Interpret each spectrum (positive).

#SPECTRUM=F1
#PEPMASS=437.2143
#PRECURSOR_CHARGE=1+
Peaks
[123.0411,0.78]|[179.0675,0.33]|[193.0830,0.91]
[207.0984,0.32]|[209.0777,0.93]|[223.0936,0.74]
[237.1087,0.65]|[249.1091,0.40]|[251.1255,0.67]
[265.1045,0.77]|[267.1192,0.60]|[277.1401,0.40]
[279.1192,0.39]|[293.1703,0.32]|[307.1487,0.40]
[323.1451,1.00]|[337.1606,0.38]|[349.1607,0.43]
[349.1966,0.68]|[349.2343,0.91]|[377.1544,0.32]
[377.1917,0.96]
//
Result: Losses from the precursor: C2H4O2 to 377.1917. Formula candidates: C21H34NaO8+ 0.50. The first would be C21H34O8 as [M+Na]+. Assuming C21H34NaO8+: peaks explained: 377.1544 C18H26NaO7+, 349.1966 C18H30NaO5+, 307.1487 C15H24NaO5+, 293.1703 C15H26NaO4+, 279.1192 C13H20NaO5+, 277.1401 C14H22NaO4+, 267.1192 C12H20NaO5+, 249.1091 C12H18NaO4+, 237.1087 C11H18NaO4+, 223.0936 C10H16NaO4+, 209.0777 C9H14NaO4+, 207.0984 C10H16NaO3+, 193.0830 C9H14NaO3+, 179.0675 C8H12NaO3+, 123.0411 C5H8NaO2+. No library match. RT 408 s.

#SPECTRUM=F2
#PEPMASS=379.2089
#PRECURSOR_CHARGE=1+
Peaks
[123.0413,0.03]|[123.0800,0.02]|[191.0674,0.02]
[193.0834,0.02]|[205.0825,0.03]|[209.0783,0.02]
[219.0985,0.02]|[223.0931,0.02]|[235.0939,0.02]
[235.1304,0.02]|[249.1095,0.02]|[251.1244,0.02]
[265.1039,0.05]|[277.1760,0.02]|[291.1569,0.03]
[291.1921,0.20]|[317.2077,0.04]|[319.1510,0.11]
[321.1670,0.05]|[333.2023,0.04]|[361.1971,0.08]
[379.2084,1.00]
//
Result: Likely formula C19H32O6 ([M+Na]+, ion C19H32NaO6+). Estimated probability 0.88. RT 409 s.
Peak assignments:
379.2084 C19H32NaO6+ precursor
361.1971 C19H30NaO5+ (H2O lost)
333.2023 C18H30NaO4+ (CH2O2 lost)
319.1510 C16H24NaO5+ (C3H8O lost)
317.2077 C18H30NaO3+ (CH2O3 lost)
277.1760 C15H26NaO3+
265.1039 C12H18NaO5+
251.1244 C12H20NaO4+
249.1095 C12H18NaO4+
235.0939 C11H16NaO4+
223.0931 C10H16NaO4+
219.0985 C11H16NaO3+
209.0783 C9H14NaO4+
205.0825 C10H14NaO3+
193.0834 C9H14NaO3+
191.0674 C9H12NaO3+
123.0413 C5H8NaO2+
Candidates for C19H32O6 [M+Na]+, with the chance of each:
CC1CCCC2(C)OC2CCOC(=O)CC(O)C(C)C(=O)C(C)C1O 14%
CC1CCCC2OC2CCOC(=O)CC(O)C(C)(C)C(=O)C(C)C1O 9%
Octalactin A, CC(C)C(O)CC1OC1(C)C(=O)C(C)C1CCC(C)C(O)CC(=O)O1 8%
CCC1OC(=O)CC(O)C(C)C(O)C(C)CC(C)C(=O)C=CC1(C)O (in silico) 3%
not listed 66%

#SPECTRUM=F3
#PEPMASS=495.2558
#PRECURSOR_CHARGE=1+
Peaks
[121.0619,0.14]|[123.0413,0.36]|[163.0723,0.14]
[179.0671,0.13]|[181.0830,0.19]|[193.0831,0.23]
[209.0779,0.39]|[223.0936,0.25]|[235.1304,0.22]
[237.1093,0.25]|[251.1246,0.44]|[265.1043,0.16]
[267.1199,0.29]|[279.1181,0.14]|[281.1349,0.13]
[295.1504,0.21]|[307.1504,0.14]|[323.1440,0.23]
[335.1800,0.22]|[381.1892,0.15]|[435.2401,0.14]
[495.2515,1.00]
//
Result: Ion formula probably C24H40NaO9+. Another ion of the same compound would help confirm this. Estimated probability 0.65. RT 411 s.
Peak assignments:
495.2515 C24H40NaO9+ precursor
335.1800 C17H28NaO5+
323.1440 C15H24NaO6+
295.1504 C14H24NaO5+
281.1349 C13H22NaO5+
279.1181 C13H20NaO5+
251.1246 C12H20NaO4+
237.1093 C11H18NaO4+
223.0936 C10H16NaO4+
209.0779 C9H14NaO4+
193.0831 C9H14NaO3+
181.0830 C8H14NaO3+
179.0671 C8H12NaO3+
163.0723 C8H12NaO2+
123.0413 C5H8NaO2+
121.0619 C6H10NaO+

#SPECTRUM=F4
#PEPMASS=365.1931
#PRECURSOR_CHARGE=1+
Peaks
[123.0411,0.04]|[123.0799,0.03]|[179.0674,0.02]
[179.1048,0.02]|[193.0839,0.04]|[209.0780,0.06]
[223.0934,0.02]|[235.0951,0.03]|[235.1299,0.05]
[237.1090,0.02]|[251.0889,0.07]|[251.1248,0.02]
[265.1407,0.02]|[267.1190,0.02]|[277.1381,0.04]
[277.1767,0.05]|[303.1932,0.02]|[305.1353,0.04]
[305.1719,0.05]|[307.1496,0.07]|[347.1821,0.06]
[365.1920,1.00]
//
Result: Ion formula probably C16H25N6O4+. Estimated probability 0.58. RT 412 s.
Peak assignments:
365.1920 C16H25N6O4+ precursor
347.1821 C16H23N6O3+ (H2O lost)
307.1496 C13H19N6O3+ (C3H6O lost)
305.1719 C14H21N6O2+ (C2H4O2 lost)
305.1353 C13H17N6O3+ (C3H8O lost)
303.1932 C15H23N6O+ (CH2O3 lost)
277.1767 C13H21N6O+ (C3H4O3 lost)
277.1381 C12H17N6O2+ (C4H8O2 lost)
267.1190 C10H15N6O3+ (C6H10O lost)
237.1090 C9H13N6O2+
235.1299 C10H15N6O+
223.0934 C8H11N6O2+
209.0780 C7H9N6O2+
179.0674 C6H7N6O+
Candidates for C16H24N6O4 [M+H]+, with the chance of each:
CC(=O)OCC1(Nc2nc(N3CC3)nc(N3CC3)n2)COC(C)(C)OC1 (in silico) 11%
not listed 89%

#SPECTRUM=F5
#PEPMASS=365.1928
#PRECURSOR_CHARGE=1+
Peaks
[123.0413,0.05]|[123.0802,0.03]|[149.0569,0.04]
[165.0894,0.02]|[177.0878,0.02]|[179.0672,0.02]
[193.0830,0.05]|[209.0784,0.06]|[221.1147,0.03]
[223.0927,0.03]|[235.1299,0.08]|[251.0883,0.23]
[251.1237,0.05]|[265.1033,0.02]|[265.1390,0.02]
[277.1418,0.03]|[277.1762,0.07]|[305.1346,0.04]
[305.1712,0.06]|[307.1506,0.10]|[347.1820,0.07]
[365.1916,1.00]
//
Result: Likely formula C18H30O6 ([M+Na]+, ion C18H30NaO6+). Estimated probability 0.78. RT 416 s.
Peak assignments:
365.1916 C18H30NaO6+ precursor
347.1820 C18H28NaO5+ (H2O lost)
305.1712 C16H26NaO4+ (C2H4O2 lost)
305.1346 C15H22NaO5+ (C3H8O lost)
277.1762 C15H26NaO3+ (C3H4O3 lost)
265.1390 C13H22NaO4+
265.1033 C12H18NaO5+
251.1237 C12H20NaO4+
251.0883 C11H16NaO5+
235.1299 C12H20NaO3+
223.0927 C10H16NaO4+
193.0830 C9H14NaO3+
179.0672 C8H12NaO3+
177.0878 C9H14NaO2+
165.0894 C10H13O2+
149.0569 C7H10NaO2+
123.0413 C5H8NaO2+

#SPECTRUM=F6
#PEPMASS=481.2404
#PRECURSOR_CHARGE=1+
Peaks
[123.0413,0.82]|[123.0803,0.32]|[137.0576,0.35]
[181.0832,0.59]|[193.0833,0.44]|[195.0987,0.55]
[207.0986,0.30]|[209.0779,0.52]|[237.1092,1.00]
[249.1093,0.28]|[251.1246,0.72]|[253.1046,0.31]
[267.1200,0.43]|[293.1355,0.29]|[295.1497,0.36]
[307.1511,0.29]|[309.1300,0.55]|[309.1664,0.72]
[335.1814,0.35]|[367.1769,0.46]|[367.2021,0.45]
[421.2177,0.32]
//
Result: Likely formula C23H38O9 ([M+Na]+, ion C23H38NaO9+). Estimated probability 0.73. RT 418 s.
Peak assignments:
421.2177 C21H34NaO7+ (C2H4O2 lost)
335.1814 C17H28NaO5+
295.1497 C14H24NaO5+
251.1246 C12H20NaO4+
237.1092 C11H18NaO4+
209.0779 C9H14NaO4+
207.0986 C10H16NaO3+
195.0987 C9H16NaO3+
193.0833 C9H14NaO3+
181.0832 C8H14NaO3+
137.0576 C6H10NaO2+
123.0413 C5H8NaO2+

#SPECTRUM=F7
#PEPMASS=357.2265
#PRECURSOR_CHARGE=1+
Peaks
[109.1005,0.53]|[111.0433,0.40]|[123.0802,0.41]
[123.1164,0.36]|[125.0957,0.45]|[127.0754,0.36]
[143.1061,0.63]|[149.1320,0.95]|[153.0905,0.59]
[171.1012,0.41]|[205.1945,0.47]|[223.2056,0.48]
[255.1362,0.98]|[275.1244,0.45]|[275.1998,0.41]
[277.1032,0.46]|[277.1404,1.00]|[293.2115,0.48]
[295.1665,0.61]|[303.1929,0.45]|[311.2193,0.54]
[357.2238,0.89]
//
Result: Likely formula C19H32O6 ([M+H]+, ion C19H33O6+). Estimated probability 0.78. RT 421 s.
Peak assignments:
357.2238 C19H33O6+ precursor
311.2193 C18H31O4+ (CH2O2 lost)
303.1929 C19H27O3+ (3 H2O lost)
293.2115 C18H29O3+ (CH2O2 + H2O lost)
277.1404 C16H21O4+ (C3H12O2 lost)
275.1998 C18H27O2+ (CH6O4 lost)
255.1362 C17H19O2+
223.2056 C15H27O+
205.1945 C15H25+
171.1012 C9H15O3+
153.0905 C9H13O2+
149.1320 C11H17+
143.1061 C8H15O2+
127.0754 C7H11O2+
125.0957 C8H13O+
123.1164 C9H15+
111.0433 C6H7O2+
109.1005 C8H13+

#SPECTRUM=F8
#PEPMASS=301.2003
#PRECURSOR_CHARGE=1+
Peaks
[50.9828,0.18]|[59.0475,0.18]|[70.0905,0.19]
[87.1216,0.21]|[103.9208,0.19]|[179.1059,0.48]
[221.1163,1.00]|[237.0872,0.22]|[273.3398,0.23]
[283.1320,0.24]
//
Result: Ion formula probably C16H29O5+. Another ion of the same compound would help confirm this. RT 423 s.

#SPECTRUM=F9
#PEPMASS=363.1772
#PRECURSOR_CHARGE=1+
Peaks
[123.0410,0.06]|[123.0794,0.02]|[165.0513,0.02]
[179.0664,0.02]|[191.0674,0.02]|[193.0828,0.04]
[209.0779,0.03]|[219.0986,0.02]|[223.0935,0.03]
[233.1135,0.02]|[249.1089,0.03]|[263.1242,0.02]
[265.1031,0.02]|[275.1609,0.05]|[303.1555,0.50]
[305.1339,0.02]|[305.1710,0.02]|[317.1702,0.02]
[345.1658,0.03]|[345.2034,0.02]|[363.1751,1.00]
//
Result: Ion formula probably C18H28NaO6+. Estimated probability 0.84. RT 423 s.
Peak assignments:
363.1751 C18H28NaO6+ precursor
345.1658 C18H26NaO5+ (H2O lost)
317.1702 C17H26NaO4+ (CH2O2 lost)
303.1555 C16H24NaO4+ (C2H4O2 lost)
275.1609 C15H24NaO3+ (C3H4O3 lost)
249.1089 C12H18NaO4+
223.0935 C10H16NaO4+
209.0779 C9H14NaO4+
193.0828 C9H14NaO3+
179.0664 C8H12NaO3+
123.0410 C5H8NaO2+

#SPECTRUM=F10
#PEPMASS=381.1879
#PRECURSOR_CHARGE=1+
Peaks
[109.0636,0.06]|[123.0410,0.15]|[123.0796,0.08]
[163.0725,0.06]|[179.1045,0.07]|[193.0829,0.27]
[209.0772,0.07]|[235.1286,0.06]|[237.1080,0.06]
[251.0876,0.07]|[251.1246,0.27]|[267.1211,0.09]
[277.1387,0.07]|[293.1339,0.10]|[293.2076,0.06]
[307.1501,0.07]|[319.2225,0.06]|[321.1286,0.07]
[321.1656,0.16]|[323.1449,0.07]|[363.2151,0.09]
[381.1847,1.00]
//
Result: Ion formula probably C18H30NaO7+. Estimated probability 0.60. RT 424 s.
Peak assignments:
381.1847 C18H30NaO7+ precursor
323.1449 C15H24NaO6+ (C3H6O lost)
321.1656 C16H26NaO5+ (C2H4O2 lost)
321.1286 C15H22NaO6+ (C3H8O lost)
307.1501 C15H24NaO5+ (C3H6O2 lost)
293.2076 C16H30NaO3+ (C2O4 lost)
293.1339 C14H22NaO5+ (C4H8O2 lost)
277.1387 C14H22NaO4+
251.1246 C12H20NaO4+
251.0876 C11H16NaO5+
237.1080 C11H18NaO4+
235.1286 C12H20NaO3+
209.0772 C9H14NaO4+
193.0829 C9H14NaO3+
179.1045 C9H16NaO2+
163.0725 C8H12NaO2+
123.0410 C5H8NaO2+
109.0636 C7H9O+

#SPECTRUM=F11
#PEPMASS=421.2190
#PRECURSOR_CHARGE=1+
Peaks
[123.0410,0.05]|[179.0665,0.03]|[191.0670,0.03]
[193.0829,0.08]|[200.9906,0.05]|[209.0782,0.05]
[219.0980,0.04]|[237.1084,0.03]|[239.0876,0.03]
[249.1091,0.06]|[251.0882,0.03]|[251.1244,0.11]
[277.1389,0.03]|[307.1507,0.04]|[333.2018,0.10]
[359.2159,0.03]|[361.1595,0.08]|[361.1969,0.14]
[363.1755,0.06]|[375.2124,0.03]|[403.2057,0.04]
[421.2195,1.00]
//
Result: Likely formula C21H34O7 ([M+Na]+, ion C21H34NaO7+). Estimated probability 0.80. RT 425 s.
Peak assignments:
421.2195 C21H34NaO7+ precursor
403.2057 C21H32NaO6+ (H2O lost)
375.2124 C20H32NaO5+ (CH2O2 lost)
363.1755 C18H28NaO6+ (C3H6O lost)
361.1969 C19H30NaO5+ (C2H4O2 lost)
361.1595 C18H26NaO6+ (C3H8O lost)
359.2159 C20H32NaO4+ (CH2O3 lost)
333.2018 C18H30NaO4+ (C3H4O3 lost)
277.1389 C14H22NaO4+
251.1244 C12H20NaO4+
251.0882 C11H16NaO5+
249.1091 C12H18NaO4+
239.0876 C10H16NaO5+
237.1084 C11H18NaO4+
219.0980 C11H16NaO3+
209.0782 C9H14NaO4+
193.0829 C9H14NaO3+
191.0670 C9H12NaO3+
179.0665 C8H12NaO3+
123.0410 C5H8NaO2+

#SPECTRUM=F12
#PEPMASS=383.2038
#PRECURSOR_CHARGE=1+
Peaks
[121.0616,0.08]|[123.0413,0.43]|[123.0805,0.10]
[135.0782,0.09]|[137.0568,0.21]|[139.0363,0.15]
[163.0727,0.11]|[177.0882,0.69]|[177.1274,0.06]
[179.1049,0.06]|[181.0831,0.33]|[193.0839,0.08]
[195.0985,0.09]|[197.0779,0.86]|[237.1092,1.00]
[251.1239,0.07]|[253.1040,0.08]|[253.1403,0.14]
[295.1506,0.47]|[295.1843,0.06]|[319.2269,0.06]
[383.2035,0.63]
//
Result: Likely formula C18H32O7 ([M+Na]+, ion C18H32NaO7+). Estimated probability 0.77. RT 426 s.
Peak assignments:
383.2035 C18H32NaO7+ precursor
253.1403 C12H22NaO4+
253.1040 C11H18NaO5+
251.1239 C12H20NaO4+
237.1092 C11H18NaO4+
197.0779 C8H14NaO4+
195.0985 C9H16NaO3+
181.0831 C8H14NaO3+
179.1049 C11H15O2+
177.1274 C12H17O+
177.0882 C9H14NaO2+
163.0727 C8H12NaO2+
139.0363 C5H8NaO3+
137.0568 C6H10NaO2+
135.0782 C7H12NaO+
123.0413 C5H8NaO2+
121.0616 C6H10NaO+

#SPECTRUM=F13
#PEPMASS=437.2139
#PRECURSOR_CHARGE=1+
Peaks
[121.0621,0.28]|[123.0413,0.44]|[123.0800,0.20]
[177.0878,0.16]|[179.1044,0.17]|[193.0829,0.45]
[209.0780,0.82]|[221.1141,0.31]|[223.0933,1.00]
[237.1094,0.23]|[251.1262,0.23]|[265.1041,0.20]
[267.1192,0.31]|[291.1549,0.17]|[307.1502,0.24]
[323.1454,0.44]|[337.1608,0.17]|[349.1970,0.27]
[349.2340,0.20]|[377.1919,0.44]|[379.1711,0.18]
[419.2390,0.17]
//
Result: Losses from the precursor: C2H4O2 to 377.1919, C6H10O4 to 291.1549. Formula candidates: C21H34NaO8+ 0.15. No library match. RT 427 s.

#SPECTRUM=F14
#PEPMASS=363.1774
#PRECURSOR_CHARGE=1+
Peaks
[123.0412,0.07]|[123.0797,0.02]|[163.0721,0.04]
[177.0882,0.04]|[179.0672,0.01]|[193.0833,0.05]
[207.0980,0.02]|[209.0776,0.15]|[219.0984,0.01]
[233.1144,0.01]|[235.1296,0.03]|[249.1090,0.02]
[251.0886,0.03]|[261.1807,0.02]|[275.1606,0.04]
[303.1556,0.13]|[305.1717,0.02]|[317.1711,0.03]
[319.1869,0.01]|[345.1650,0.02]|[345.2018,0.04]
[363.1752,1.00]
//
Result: Likely formula C18H28O6 ([M+Na]+, ion C18H28NaO6+). Estimated probability 0.77. RT 428 s.
Peak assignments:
363.1752 C18H28NaO6+ precursor
345.1650 C18H26NaO5+ (H2O lost)
319.1869 C17H28NaO4+ (CO2 lost)
317.1711 C17H26NaO4+ (CH2O2 lost)
303.1556 C16H24NaO4+ (C2H4O2 lost)
275.1606 C15H24NaO3+ (C3H4O3 lost)
261.1807 C15H26NaO2+
249.1090 C12H18NaO4+
235.1296 C12H20NaO3+
233.1144 C12H18NaO3+
219.0984 C11H16NaO3+
209.0776 C9H14NaO4+
207.0980 C10H16NaO3+
193.0833 C9H14NaO3+
179.0672 C8H12NaO3+
177.0882 C9H14NaO2+
163.0721 C8H12NaO2+
123.0412 C5H8NaO2+

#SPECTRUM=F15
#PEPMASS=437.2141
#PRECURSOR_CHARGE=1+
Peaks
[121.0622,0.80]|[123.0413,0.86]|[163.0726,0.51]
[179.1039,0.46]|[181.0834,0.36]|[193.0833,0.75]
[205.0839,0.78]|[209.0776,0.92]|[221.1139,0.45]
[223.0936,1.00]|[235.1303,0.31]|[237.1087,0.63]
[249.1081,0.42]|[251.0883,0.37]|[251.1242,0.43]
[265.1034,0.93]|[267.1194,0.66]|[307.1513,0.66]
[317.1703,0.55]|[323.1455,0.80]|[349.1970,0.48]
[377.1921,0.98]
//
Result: Losses from the precursor: C2H4O2 to 377.1921. Formula candidates: C21H34NaO8+ 0.37. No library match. RT 432 s.

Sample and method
Acquired on: LTQ Orbitrap Elite
Material: sea spray aerosol on filter
Run type: standard
Project: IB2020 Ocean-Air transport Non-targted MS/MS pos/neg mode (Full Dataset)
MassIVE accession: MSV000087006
